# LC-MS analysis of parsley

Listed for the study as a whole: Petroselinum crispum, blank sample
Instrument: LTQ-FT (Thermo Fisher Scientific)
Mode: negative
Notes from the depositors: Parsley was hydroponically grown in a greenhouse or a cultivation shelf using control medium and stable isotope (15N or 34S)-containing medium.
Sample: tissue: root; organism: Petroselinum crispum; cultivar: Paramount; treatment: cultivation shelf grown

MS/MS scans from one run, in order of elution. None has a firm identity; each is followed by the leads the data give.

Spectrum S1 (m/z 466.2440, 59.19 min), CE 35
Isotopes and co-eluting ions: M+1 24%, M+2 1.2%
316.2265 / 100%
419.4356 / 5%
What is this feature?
Tentative composition C24H36NO8-. Confidence 0.83.

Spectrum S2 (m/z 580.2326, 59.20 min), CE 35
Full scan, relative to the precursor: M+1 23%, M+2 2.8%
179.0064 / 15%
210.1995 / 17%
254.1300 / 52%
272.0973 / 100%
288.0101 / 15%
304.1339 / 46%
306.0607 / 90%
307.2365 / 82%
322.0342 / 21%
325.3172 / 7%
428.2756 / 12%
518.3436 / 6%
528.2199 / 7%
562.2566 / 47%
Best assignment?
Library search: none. Formula candidates: C27H38N3O9S- (79% of fragment height).

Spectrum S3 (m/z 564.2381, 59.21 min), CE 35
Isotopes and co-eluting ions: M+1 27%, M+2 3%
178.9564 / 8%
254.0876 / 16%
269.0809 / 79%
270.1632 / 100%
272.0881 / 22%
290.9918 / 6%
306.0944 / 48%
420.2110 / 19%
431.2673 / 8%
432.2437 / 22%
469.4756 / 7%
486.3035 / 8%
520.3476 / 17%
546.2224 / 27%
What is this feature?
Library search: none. Formula candidates: C27H38N3O8S- (67% of fragment height).

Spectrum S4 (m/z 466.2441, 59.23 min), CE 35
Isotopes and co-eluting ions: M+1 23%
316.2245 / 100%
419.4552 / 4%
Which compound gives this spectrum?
Tentative composition C24H36NO8-. Confidence 0.65.

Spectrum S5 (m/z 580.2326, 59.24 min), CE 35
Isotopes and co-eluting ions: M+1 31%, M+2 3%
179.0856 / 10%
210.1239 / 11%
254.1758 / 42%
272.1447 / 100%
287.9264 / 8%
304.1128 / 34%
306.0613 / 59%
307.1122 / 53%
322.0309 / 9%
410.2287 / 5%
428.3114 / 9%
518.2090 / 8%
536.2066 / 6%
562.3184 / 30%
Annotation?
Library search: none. Formula candidates: C27H38N3O9S- (80% of fragment height).

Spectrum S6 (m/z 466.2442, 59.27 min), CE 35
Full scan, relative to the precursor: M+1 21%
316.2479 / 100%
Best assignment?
Tentative composition C24H36NO8-. A better scan would help confirm this.

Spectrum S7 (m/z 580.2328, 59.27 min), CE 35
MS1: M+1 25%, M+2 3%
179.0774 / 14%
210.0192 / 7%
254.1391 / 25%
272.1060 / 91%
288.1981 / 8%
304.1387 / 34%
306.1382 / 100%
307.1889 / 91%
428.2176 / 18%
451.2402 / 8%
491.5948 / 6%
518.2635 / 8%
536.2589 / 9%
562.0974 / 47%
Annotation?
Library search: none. Formula candidates: C27H38N3O9S- (75% of fragment height).

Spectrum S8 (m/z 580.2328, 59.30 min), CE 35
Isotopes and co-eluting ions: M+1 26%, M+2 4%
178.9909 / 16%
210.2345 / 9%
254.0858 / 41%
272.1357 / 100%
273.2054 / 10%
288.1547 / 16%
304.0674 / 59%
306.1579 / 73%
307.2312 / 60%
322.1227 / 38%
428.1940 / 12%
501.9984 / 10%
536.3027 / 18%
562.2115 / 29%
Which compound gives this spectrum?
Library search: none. Formula candidates: C27H38N3O9S- (69% of fragment height).
